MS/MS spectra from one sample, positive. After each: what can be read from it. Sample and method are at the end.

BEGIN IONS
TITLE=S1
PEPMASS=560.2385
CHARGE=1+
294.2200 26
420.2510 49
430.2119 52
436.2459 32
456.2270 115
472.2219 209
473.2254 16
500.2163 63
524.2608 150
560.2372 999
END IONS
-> Neutral losses: HCl to 524.2608, C2H4O2 to 500.2163. No confident formula. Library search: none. Elutes at 7.2 min.

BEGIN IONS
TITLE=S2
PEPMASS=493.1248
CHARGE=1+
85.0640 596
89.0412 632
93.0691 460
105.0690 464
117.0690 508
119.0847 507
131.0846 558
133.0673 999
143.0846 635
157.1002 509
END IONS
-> Low-mass fragments fit 157.1002 C12H13+, 143.0846 C11H11+, 131.0846 C10H11+, 119.0847 C9H11+, 117.0690 C9H9+, 105.0690 C8H9+, 93.0691 C7H9+, 85.0640 C5H9O+. Candidate ion formulas, none certain: C22H25N2O9S+, score 0.15. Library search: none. Elutes at 7.2 min.

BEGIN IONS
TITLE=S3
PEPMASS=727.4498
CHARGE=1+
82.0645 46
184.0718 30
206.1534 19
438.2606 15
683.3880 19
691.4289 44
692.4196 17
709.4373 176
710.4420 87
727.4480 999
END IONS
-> C41H63N2O9+; most likely C41H62N2O9 as [M+H]+. No structure assigned. Elutes at 7.3 min.
Fragment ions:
727.4480: C41H63N2O9+ precursor
709.4373: C41H61N2O8+ (H2O lost)
691.4289: C41H59N2O7+ (2 H2O lost)
438.2606: C27H36NO4+
206.1534: C13H20NO+
184.0718: C9H12O4+•
82.0645: C5H8N+

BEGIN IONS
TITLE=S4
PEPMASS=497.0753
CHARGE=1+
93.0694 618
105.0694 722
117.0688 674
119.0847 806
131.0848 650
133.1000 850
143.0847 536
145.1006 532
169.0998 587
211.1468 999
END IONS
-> Low-mass fragments fit 169.0998 C13H13+, 145.1006 C11H13+, 143.0847 C11H11+, 133.1000 C10H13+, 131.0848 C10H11+, 119.0847 C9H11+, 117.0688 C9H9+, 105.0694 C8H9+, 93.0694 C7H9+. No confident formula. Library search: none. Elutes at 7.4 min.

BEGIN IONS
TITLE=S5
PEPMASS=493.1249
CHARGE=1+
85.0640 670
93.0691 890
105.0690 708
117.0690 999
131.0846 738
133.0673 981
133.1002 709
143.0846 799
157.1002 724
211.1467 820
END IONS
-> Low-mass fragments fit 157.1002 C12H13+, 143.0846 C11H11+, 133.1002 C10H13+, 131.0846 C10H11+, 117.0690 C9H9+, 105.0690 C8H9+, 93.0691 C7H9+, 85.0640 C5H9O+. Candidate ion formulas, none certain: C22H25N2O9S+, score 0.17. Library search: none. Elutes at 7.4 min.

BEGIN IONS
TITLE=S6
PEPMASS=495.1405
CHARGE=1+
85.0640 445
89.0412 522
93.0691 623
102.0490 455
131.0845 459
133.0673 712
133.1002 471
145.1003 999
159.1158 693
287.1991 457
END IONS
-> Low-mass fragments fit 159.1158 C12H15+, 145.1003 C11H13+, 133.1002 C10H13+, 131.0845 C10H11+, 93.0691 C7H9+, 85.0640 C5H9O+. Candidate ion formulas, none certain: C22H27N2O9S+, score 0.14. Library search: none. Elutes at 7.6 min.

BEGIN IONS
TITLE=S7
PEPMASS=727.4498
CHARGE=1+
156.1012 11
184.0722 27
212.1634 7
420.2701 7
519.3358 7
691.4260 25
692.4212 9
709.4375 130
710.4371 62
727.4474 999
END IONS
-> C41H63N2O9+; most likely C41H62N2O9 as [M+H]+. No structure assigned. Elutes at 7.7 min.
Fragment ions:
727.4474: C41H63N2O9+ precursor
709.4375: C41H61N2O8+ (H2O lost)
691.4260: C41H59N2O7+ (2 H2O lost)
212.1634: C12H22NO2+
184.0722: C9H12O4+•
156.1012: C8H14NO2+

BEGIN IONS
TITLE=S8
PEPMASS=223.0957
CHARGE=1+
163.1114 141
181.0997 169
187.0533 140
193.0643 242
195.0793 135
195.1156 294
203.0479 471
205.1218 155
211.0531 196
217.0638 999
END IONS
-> Ion formula C12H15O4+; adduct and structure open. This scan alone may not settle the call. Elutes at 7.8 min.

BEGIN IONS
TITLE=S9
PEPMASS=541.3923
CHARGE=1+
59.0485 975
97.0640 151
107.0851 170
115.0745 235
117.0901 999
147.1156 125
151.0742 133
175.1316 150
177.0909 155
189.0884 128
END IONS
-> [M+H]+ of C27H56O10, probably PPG (9), CC(O)COC(C)COC(C)COC(C)COC(C)COC(C)COC(C)COC(C)COC(C)CO. Likely class: Organooxygen compounds. Elutes at 7.9 min.
Chance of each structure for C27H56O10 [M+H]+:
PPG (9), CC(O)COC(C)COC(C)COC(C)COC(C)COC(C)COC(C)COC(C)COC(C)CO (0.87)
other (0.13)
Fragment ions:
175.1316: C9H19O3+
151.0742: C9H11O2+
147.1156: C11H15+
117.0901: C6H13O2+
115.0745: C6H11O2+
107.0851: C8H11+
97.0640: C6H9O+
59.0485: C3H7O+

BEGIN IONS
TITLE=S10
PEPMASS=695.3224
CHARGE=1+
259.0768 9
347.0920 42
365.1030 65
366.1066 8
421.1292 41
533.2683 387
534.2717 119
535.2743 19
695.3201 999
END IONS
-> Ion formula probably C33H52NaO14+. Elutes at 8.0 min.
Fragment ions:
695.3201: C33H52NaO14+ precursor
533.2683: C27H42NaO9+
421.1292: C15H26NaO12+
365.1030: C12H22NaO11+
347.0920: C12H20NaO10+

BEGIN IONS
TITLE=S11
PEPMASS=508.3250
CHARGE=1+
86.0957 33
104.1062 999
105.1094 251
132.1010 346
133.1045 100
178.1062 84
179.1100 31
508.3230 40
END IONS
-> [M+H]+ of C28H45NO7; a weak lead is CCC=CCC=CCC=CCC=CCC=CCC(=O)OCC(O)COC(OCC[N+](C)(C)C)C(=O)[O-] or something close to it. Elutes at 8.1 min.
Chance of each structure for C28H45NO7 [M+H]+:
CCC=CCC=CCC=CCC=CCC=CCC(=O)OCC(O)COC(OCC[N+](C)(C)C)C(=O)[O-] (0.70)
other (0.30)
Fragment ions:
508.3230: C28H46NO7+ precursor
178.1062: C7H16NO4+
132.1010: C6H14NO2+
104.1062: C5H14NO+

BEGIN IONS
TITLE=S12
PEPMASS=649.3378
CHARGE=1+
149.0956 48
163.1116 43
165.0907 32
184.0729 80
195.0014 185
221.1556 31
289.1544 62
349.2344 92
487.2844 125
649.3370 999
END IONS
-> Neutral losses: C6H10O5 to 487.2844. No confident formula. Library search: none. Elutes at 8.4 min.

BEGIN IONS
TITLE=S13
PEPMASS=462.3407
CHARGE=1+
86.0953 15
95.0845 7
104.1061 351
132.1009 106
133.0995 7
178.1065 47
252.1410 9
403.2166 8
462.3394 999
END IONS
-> [M+H]+ of C24H47NO7; a weak lead is LDGCC 14:0, CCCCCCCCCCCCCC(=O)OCC(O)COC(OCC[N+](C)(C)C)C(=O)[O-] or something close to it. Elutes at 8.5 min.
Chance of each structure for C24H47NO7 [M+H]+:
LDGCC 14:0, CCCCCCCCCCCCCC(=O)OCC(O)COC(OCC[N+](C)(C)C)C(=O)[O-] (0.62)
other (0.38)
Fragment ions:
462.3394: C24H48NO7+ precursor
178.1065: C7H16NO4+
132.1009: C6H14NO2+
104.1061: C5H14NO+
86.0953: C5H12N+

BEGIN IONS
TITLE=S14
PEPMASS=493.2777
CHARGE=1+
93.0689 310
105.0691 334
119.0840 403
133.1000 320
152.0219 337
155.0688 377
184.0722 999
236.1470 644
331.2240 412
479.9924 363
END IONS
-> Neutral losses: C6H10O5 to 331.2240. Low-mass fragments fit 155.0688 C8H11O3+, 133.1000 C10H13+, 105.0691 C8H9+, 93.0689 C7H9+. No confident formula. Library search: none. Elutes at 8.6 min.

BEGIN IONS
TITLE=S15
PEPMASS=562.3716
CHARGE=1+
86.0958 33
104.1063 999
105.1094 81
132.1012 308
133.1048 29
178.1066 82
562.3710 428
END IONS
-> [M+H]+ of C32H51NO7; a weak lead is LDGCC 22:6, CCC=CCC=CCC=CCC=CCC=CCC=CCCC(=O)OCC(O)COC(OCC[N+](C)(C)C)C(=O)[O-] or something close to it. Elutes at 8.8 min.
Chance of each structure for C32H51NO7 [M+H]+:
LDGCC 22:6, CCC=CCC=CCC=CCC=CCC=CCC=CCCC(=O)OCC(O)COC(OCC[N+](C)(C)C)C(=O)[O-] (0.65)
CCC=CCC=CCC=CCC=CCC=CCC=CCCC(=O)OC(CO)COC(OCC[N+](C)(C)C)C(=O)[O-] (in silico) (0.03)
other (0.32)
Fragment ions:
562.3710: C32H52NO7+ precursor
178.1066: C7H16NO4+
132.1012: C6H14NO2+
104.1063: C5H14NO+

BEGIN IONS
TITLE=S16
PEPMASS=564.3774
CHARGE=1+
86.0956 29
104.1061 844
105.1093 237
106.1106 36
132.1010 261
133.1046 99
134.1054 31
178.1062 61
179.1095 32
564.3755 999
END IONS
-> Low-mass fragments fit 132.1010 C6H14NO2+, 104.1061 C5H14NO+. Often a marker: 104.1061 (choline); isomers are possible. Candidate ion formulas, none certain: C34H50N3O4+, score 0.38. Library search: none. Elutes at 8.8 min.

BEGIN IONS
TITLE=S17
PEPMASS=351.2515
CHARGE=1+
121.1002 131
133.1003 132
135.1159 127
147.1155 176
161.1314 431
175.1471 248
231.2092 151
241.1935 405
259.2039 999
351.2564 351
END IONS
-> Probably MG 18:4, C21H34O4, as [M+H]+. Elutes at 8.9 min.
Fragment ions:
259.2039: C18H27O+ (C3H8O3 lost)
241.1935: C18H25+
231.2092: C17H27+
175.1471: C13H19+
161.1314: C12H17+
147.1155: C11H15+
135.1159: C10H15+
133.1003: C10H13+
121.1002: C9H13+

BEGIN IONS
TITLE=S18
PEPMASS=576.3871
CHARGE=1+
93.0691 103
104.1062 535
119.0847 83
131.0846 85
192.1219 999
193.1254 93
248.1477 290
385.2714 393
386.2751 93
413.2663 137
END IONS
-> Ion formula probably C33H54NO7+. Elutes at 9.0 min.
Fragment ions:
413.2663: C26H37O4+
385.2714: C25H37O3+
248.1477: C11H22NO5+
192.1219: C8H18NO4+
131.0846: C10H11+
119.0847: C9H11+
104.1062: C5H14NO+
93.0691: C7H9+

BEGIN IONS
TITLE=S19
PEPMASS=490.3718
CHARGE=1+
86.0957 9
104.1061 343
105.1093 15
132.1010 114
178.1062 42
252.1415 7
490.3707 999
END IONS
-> Likely LDGCC 16:0, CCCCCCCCCCCCCCCC(=O)OCC(O)COC(OCC[N+](C)(C)C)C(=O)[O-] or a close isomer (C26H51NO7, [M+H]+). Elutes at 9.0 min.
Chance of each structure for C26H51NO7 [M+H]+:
LDGCC 16:0, CCCCCCCCCCCCCCCC(=O)OCC(O)COC(OCC[N+](C)(C)C)C(=O)[O-] (0.83)
other (0.17)
Fragment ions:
490.3707: C26H52NO7+ precursor
178.1062: C7H16NO4+
132.1010: C6H14NO2+
104.1061: C5H14NO+

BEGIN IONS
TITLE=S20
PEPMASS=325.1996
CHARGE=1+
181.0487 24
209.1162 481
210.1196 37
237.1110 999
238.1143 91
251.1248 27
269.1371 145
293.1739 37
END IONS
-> C18H29O5+; most likely C18H28O5 as [M+H]+. No structure assigned. Elutes at 9.1 min.
Fragment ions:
269.1371: C14H21O5+ (C4H8 lost)
237.1110: C13H17O4+ (C5H12O lost)
209.1162: C12H17O3+

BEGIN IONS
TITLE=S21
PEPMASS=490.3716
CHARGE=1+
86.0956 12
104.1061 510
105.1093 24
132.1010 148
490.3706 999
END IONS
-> Likely LDGCC 16:0, CCCCCCCCCCCCCCCC(=O)OCC(O)COC(OCC[N+](C)(C)C)C(=O)[O-] or a close isomer (C26H51NO7, [M+H]+). Elutes at 9.2 min.
Chance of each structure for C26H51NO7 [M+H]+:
LDGCC 16:0, CCCCCCCCCCCCCCCC(=O)OCC(O)COC(OCC[N+](C)(C)C)C(=O)[O-] (0.84)
other (0.16)
Fragment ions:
490.3706: C26H52NO7+ precursor
132.1010: C6H14NO2+
104.1061: C5H14NO+

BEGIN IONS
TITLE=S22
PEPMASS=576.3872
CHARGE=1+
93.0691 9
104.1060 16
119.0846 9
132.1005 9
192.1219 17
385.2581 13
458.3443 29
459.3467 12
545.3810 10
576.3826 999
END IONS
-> Ion formula probably C33H54NO7+. This scan alone may not settle the call. Elutes at 9.2 min.
Fragment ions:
576.3826: C33H54NO7+ precursor
458.3443: C25H48NO6+
385.2581: C24H35NO3+•
192.1219: C8H18NO4+
132.1005: C6H14NO2+
119.0846: C9H11+
104.1060: C5H14NO+
93.0691: C7H9+

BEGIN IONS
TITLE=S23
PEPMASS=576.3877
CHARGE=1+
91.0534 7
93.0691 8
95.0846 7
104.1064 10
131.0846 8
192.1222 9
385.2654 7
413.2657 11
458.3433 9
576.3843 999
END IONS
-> Ion formula probably C33H54NO7+. This scan alone may not settle the call. Elutes at 9.2 min.
Fragment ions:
576.3843: C33H54NO7+ precursor
458.3433: C25H48NO6+
413.2657: C26H37O4+
192.1222: C8H18NO4+
131.0846: C10H11+
104.1064: C5H14NO+
95.0846: C7H11+
93.0691: C7H9+
91.0534: C7H7+

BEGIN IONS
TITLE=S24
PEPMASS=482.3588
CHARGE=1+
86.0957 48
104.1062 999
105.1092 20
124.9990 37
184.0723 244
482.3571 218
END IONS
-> Probably LPC O-16:0, C24H52NO6P, as [M+H]+. Elutes at 9.5 min.
Fragment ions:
482.3571: C24H53NO6P+ precursor
184.0723: C5H15NO4P+
104.1062: C5H14NO+
86.0957: C5H12N+

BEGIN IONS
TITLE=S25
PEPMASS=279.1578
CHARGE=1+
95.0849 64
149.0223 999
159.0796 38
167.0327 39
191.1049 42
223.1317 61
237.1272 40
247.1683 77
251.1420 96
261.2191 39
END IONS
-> C16H23O4+; most likely C16H22O4 as [M+H]+. No structure assigned. Likely class: Benzene and substituted derivatives. Elutes at 9.7 min.
Chance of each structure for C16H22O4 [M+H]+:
Dibutyl phthalate, CCCCOC(=O)c1ccccc1C(=O)OCCCC (0.30)
Diisobutyl phthalate, CC(C)COC(=O)c1ccccc1C(=O)OCC(C)C (0.17)
other (0.53)
Fragment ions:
223.1317: C13H19O3+ (C3H4O lost)
191.1049: C12H15O2+ (C4H8O2 lost)
149.0223: C8H5O3+
95.0849: C7H11+

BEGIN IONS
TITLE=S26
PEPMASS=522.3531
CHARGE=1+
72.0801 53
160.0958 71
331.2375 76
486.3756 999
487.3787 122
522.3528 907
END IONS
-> Ion formula probably C27H53ClNO6+. This scan alone may not settle the call. Elutes at 9.7 min.
Fragment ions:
522.3528: C27H53ClNO6+ precursor
486.3756: C27H52NO6+ (HCl lost)
331.2375: C19H36ClO2+
160.0958: C7H14NO3+
72.0801: C4H10N+

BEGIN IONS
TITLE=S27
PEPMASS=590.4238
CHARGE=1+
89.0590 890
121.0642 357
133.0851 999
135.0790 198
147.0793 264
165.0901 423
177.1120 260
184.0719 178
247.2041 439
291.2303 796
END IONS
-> [M+NH4]+ of C31H56O9; a weak lead is CCCCCCCCCc1ccc(OCCOCCOCCOCCOCCOCCOCCOCCO)cc1 or something close to it. Likely class: Phenol ethers. Elutes at 10.0 min.
Chance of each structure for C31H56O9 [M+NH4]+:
CCCCCCCCCc1ccc(OCCOCCOCCOCCOCCOCCOCCOCCO)cc1 (0.30)
CCCCCCC(C)(C)c1ccc(OCCOCCOCCOCCOCCOCCOCCOCCO)cc1 (0.20)
other (0.50)
Fragment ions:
291.2303: C19H31O2+
247.2041: C17H27O+
184.0719: C9H12O4+•
165.0901: C10H13O2+
147.0793: C10H11O+
135.0790: C9H11O+
121.0642: C8H9O+

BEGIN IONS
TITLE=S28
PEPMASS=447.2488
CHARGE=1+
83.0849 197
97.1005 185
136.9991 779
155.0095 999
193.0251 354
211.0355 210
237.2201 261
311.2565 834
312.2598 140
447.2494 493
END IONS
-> Ion formula probably C22H40O7P+. Likely class: Glycerophospholipids. Elutes at 10.2 min.
Fragment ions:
447.2494: C22H40O7P+ precursor
311.2565: C19H35O3+
237.2201: C16H29O+
211.0355: C6H12O6P+
193.0251: C6H10O5P+
155.0095: C3H8O5P+
136.9991: C3H6O4P+
97.1005: C7H13+
83.0849: C6H11+

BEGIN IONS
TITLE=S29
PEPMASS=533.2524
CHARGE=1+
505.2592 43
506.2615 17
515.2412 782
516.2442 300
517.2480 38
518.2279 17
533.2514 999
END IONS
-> Ion formula probably C33H33N4O3+. Elutes at 10.8 min.
Fragment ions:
533.2514: C33H33N4O3+ precursor
515.2412: C33H31N4O2+ (H2O lost)

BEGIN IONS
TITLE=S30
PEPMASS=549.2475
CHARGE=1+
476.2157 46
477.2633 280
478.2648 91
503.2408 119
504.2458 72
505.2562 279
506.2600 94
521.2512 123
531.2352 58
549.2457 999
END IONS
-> Ion formula C33H33N4O4+; adduct and structure open. Elutes at 10.8 min.

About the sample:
Source given for the study: environmental samples
Acquired on: LTQ Orbitrap Elite
Study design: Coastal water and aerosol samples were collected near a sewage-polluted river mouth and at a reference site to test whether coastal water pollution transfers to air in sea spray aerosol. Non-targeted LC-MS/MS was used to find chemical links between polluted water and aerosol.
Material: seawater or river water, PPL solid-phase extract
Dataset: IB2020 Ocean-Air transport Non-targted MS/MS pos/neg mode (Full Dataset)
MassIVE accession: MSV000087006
